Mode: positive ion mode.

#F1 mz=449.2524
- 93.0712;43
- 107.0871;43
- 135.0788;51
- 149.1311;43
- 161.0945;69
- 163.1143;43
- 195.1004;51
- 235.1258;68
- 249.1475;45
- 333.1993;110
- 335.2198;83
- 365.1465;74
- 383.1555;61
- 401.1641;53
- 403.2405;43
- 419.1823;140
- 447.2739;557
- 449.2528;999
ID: Unknown. Elutes at 434 s.

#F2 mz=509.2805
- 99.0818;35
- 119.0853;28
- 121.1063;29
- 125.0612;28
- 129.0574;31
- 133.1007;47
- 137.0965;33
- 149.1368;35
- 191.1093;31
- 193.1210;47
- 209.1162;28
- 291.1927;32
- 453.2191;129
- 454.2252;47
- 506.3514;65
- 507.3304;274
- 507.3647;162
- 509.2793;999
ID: Best ion formula, uncertain: C29H43NaO4P+. This ion alone may not settle the call. Elutes at 495 s.

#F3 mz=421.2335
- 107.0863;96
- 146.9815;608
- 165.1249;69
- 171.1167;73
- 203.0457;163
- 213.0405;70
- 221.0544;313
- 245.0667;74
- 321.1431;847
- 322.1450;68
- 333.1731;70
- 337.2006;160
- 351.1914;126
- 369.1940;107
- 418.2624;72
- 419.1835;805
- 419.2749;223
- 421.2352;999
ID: [M+Na]+ of C18H39O7P, probably Tri(butoxyethyl)phosphate, CCCCOCCOP(=O)(OCCOCCCC)OCCOCCCC. Elutes at 444 s.
Structure candidates for C18H39O7P [M+Na]+, most likely first: Tri(butoxyethyl)phosphate, CCCCOCCOP(=O)(OCCOCCCC)OCCOCCCC, p=0.83; not listed, p=0.17
Fragment ions: m/z 421.2352 C18H39NaO7P+ precursor; m/z 321.1431 C12H27NaO6P+; m/z 221.0544 C6H15NaO5P+; m/z 171.1167 C13H15+; m/z 165.1249 C9H18NaO+; m/z 146.9815 C2H5NaO4P+; m/z 107.0863 C8H11+

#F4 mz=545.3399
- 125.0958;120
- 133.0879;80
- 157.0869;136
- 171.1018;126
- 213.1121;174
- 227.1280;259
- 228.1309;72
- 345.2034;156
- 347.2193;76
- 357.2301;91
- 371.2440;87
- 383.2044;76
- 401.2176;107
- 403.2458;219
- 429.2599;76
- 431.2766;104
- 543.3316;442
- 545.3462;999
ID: Unassigned. Elutes at 445 s.

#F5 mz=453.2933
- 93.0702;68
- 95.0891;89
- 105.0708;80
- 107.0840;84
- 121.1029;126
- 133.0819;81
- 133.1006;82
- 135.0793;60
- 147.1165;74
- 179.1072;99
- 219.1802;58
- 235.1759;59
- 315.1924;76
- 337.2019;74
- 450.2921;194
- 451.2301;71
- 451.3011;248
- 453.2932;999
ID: By mass alone: 147.1165 C11H15+, 105.0708 C8H9+, 93.0702 C7H9+. Elutes at 473 s.

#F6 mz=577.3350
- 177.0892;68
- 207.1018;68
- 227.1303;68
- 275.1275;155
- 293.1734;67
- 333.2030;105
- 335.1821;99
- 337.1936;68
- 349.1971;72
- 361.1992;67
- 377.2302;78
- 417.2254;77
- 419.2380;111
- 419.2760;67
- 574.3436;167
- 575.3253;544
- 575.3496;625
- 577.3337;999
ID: No annotation. Elutes at 432 s.

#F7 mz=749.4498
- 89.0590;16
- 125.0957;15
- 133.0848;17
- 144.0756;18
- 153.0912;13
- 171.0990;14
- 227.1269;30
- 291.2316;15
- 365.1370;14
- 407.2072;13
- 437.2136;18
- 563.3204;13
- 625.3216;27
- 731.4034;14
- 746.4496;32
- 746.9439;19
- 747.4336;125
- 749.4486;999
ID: Best ion formula, uncertain: C41H65O12+. This scan alone may not settle the call. Elutes at 446 s.

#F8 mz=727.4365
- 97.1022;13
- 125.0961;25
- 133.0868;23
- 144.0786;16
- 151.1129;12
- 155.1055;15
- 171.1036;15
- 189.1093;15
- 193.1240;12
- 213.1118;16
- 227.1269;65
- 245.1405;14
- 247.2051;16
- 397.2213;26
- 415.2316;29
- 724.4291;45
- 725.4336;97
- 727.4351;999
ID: By mass alone: 151.1129 C10H15O+, 97.1022 C7H13+. Elutes at 447 s.

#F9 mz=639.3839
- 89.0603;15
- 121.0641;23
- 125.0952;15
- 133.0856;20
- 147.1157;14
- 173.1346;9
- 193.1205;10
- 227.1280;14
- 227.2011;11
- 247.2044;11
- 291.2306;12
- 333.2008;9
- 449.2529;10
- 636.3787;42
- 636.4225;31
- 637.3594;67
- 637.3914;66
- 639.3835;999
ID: By mass alone: 89.0603 C4H9O2+. Often a marker: 89.0603 (polyethylene glycol unit); isomers are possible. Elutes at 450 s.

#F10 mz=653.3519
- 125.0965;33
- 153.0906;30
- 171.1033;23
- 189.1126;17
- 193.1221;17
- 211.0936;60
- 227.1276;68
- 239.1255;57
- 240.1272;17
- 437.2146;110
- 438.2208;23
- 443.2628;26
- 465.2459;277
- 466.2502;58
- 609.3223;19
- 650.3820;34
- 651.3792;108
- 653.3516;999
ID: Best ion formula, uncertain: C32H54NaO12+. Elutes at 433 s.
Fragment ions: m/z 653.3516 C32H54NaO12+ precursor; m/z 609.3223 C30H50NaO11+ (C2H4O lost); m/z 239.1255 C11H20NaO4+; m/z 227.1276 C12H19O4+; m/z 211.0936 C9H16NaO4+; m/z 193.1221 C12H17O2+; m/z 189.1126 C9H17O4+; m/z 153.0906 C9H13O2+; m/z 125.0965 C8H13O+

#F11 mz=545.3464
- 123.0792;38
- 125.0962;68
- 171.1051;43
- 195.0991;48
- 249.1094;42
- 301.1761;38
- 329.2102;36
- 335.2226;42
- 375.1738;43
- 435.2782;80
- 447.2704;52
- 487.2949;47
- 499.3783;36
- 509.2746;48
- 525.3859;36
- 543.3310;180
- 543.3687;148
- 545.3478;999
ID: Best ion formula, uncertain: C32H49O7+. This scan alone may not settle the call. Elutes at 497 s.

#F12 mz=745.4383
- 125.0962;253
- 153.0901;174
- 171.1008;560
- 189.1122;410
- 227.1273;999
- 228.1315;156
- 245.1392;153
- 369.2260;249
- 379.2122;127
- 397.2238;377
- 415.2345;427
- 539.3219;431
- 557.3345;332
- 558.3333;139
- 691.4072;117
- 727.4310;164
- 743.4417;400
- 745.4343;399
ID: Best ion formula, uncertain: C38H65O14+. Elutes at 434 s.
Fragment ions: m/z 745.4343 C38H65O14+ precursor; m/z 727.4310 C38H63O13+ (H2O lost); m/z 691.4072 C38H59O11+ (3 H2O lost); m/z 557.3345 C29H49O10+; m/z 539.3219 C29H47O9+; m/z 415.2345 C21H35O8+; m/z 397.2238 C21H33O7+; m/z 379.2122 C21H31O6+; m/z 369.2260 C20H33O6+; m/z 245.1392 C12H21O5+; m/z 227.1273 C12H19O4+; m/z 189.1122 C9H17O4+; m/z 171.1008 C9H15O3+; m/z 153.0901 C9H13O2+; m/z 125.0962 C8H13O+

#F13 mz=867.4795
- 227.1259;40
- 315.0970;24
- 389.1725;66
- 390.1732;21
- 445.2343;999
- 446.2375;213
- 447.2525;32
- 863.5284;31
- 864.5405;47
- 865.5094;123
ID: Best ion formula, uncertain: C40H78NaO14P2+. Elutes at 484 s.

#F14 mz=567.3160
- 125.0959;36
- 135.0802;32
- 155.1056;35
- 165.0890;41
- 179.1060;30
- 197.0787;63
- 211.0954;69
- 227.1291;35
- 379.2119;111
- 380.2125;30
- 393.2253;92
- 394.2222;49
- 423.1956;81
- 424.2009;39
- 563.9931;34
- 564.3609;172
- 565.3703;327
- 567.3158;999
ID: Best ion formula, uncertain: C28H48NaO10+. Elutes at 444 s.

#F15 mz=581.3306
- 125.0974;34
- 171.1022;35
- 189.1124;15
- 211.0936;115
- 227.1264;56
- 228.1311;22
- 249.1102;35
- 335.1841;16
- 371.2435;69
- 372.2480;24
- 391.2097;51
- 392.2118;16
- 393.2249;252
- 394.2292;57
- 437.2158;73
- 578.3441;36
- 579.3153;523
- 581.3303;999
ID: Ion formula C29H50NaO10+; adduct and structure open. Elutes at 453 s.

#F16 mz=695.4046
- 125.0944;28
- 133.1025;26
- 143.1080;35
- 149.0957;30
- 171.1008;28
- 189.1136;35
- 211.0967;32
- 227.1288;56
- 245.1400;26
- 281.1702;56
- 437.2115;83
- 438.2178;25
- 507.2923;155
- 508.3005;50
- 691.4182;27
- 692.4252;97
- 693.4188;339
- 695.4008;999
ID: By mass alone: 143.1080 C8H15O2+, 133.1025 C10H13+. Elutes at 478 s.

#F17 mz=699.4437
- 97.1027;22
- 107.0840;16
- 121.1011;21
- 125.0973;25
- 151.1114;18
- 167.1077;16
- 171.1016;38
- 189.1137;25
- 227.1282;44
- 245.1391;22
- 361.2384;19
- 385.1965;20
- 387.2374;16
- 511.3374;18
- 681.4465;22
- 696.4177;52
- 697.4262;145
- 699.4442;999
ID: By mass alone: 125.0973 C8H13O+, 121.1011 C9H13+. Elutes at 431 s.

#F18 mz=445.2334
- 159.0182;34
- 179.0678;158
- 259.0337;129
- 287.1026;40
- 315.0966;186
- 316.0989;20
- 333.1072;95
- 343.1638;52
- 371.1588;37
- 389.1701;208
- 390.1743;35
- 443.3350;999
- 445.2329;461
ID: Best ion formula, uncertain: C20H39NaO7P+. Elutes at 484 s.

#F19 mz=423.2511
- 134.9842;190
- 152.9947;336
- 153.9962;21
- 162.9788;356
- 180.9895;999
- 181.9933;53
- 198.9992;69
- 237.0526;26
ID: [M+H]+ of C20H39O7P; best candidate, uncertain: dibutyl 2-dibutoxyphosphorylbutanedioate, CCCCOC(=O)CC(C(=O)OCCCC)P(=O)(OCCCC)OCCCC. Likely class: Organic phosphonic acids and derivatives. Elutes at 483 s.
Structure candidates for C20H39O7P [M+H]+, most likely first: dibutyl 2-dibutoxyphosphorylbutanedioate, CCCCOC(=O)CC(C(=O)OCCCC)P(=O)(OCCCC)OCCCC, p=0.64; not listed, p=0.36
Fragment ions: m/z 198.9992 C4H8O7P+; m/z 180.9895 C4H6O6P+; m/z 162.9788 C4H4O5P+; m/z 152.9947 C3H6O5P+; m/z 134.9842 C3H4O4P+

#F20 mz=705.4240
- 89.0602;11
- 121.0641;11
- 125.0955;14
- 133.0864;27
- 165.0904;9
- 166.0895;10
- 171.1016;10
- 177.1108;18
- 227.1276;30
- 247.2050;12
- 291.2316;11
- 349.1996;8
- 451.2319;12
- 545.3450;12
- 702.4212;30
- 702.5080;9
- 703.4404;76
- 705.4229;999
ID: By mass alone: 89.0602 C4H9O2+. Often a marker: 89.0602 (polyethylene glycol unit); isomers are possible. Elutes at 448 s.

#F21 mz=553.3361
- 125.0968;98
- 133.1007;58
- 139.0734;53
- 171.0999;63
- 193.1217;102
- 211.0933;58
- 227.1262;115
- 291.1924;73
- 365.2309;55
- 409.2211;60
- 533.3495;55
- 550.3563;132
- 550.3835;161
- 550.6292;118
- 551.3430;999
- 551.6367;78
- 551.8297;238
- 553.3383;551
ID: Best ion formula, uncertain: C28H50NaO9+. This scan alone may not settle the call. Some main peaks are unassigned, so the spectrum may be mixed. Elutes at 455 s.

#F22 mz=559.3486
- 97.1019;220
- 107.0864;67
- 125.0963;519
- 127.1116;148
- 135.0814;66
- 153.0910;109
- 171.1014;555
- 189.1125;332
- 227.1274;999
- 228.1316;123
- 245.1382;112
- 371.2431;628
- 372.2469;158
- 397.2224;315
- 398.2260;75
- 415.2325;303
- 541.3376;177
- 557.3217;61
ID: Best ion formula, uncertain: C29H51O10+. Elutes at 454 s.
Fragment ions: m/z 541.3376 C29H49O9+ (H2O lost); m/z 415.2325 C21H35O8+; m/z 397.2224 C21H33O7+; m/z 371.2431 C20H35O6+; m/z 245.1382 C12H21O5+; m/z 227.1274 C12H19O4+; m/z 189.1125 C9H17O4+; m/z 171.1014 C9H15O3+; m/z 153.0910 C9H13O2+; m/z 135.0814 C9H11O+; m/z 127.1116 C8H15O+; m/z 125.0963 C8H13O+; m/z 107.0864 C8H11+; m/z 97.1019 C7H13+

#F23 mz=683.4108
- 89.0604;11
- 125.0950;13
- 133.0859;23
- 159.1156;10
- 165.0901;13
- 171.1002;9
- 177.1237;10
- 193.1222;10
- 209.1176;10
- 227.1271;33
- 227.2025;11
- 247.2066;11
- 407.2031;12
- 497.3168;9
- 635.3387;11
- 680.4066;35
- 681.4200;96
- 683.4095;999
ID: By mass alone: 89.0604 C4H9O2+. Elutes at 449 s.

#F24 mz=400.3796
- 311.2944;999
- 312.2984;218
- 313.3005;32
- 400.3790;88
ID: [M]+ of C24H50NO3; a weak lead is 2-hydroxyethyl-dimethyl-(2-octadecanoyloxyethyl)azanium, CCCCCCCCCCCCCCCCCC(=O)OCC[N+](C)(C)CCO or something close to it. Elutes at 498 s.
Structure candidates for C24H50NO3 [M]+, most likely first: 2-hydroxyethyl-dimethyl-(2-octadecanoyloxyethyl)azanium, CCCCCCCCCCCCCCCCCC(=O)OCC[N+](C)(C)CCO, p=0.59; not listed, p=0.41
Fragment ions: m/z 400.3790 C24H50NO3+ precursor; m/z 311.2944 C20H39O2+ (C4H11NO lost)

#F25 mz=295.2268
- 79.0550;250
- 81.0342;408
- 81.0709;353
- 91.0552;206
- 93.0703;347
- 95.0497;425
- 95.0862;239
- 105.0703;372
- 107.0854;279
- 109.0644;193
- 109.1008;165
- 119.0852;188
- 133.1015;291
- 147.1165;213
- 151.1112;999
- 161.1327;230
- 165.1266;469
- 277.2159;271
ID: A weak lead: FA 18:3;O, C18H30O3, [M+H]+. Elutes at 440 s.
Fragment ions: m/z 277.2159 C18H29O2+ (H2O lost); m/z 165.1266 C11H17O+; m/z 161.1327 C12H17+; m/z 151.1112 C10H15O+; m/z 147.1165 C11H15+; m/z 133.1015 C10H13+; m/z 119.0852 C9H11+; m/z 109.1008 C8H13+; m/z 109.0644 C7H9O+; m/z 107.0854 C8H11+; m/z 105.0703 C8H9+; m/z 95.0862 C7H11+; m/z 95.0497 C6H7O+; m/z 93.0703 C7H9+; m/z 91.0552 C7H7+; m/z 81.0709 C6H9+; m/z 81.0342 C5H5O+; m/z 79.0550 C6H7+

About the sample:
Organism or sample type: Homo sapiens
MS platform: maXis
Study design: Human fecal samples analysed by untargeted LC-MS metabolomics.
Preparation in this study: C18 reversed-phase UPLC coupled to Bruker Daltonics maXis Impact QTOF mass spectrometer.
Sample: material: feces; method: C18 reversed-phase UPLC, Bruker maXis Impact QTOF
Study: ONR - Human- QTOF
Keywords: human, fecal
Repository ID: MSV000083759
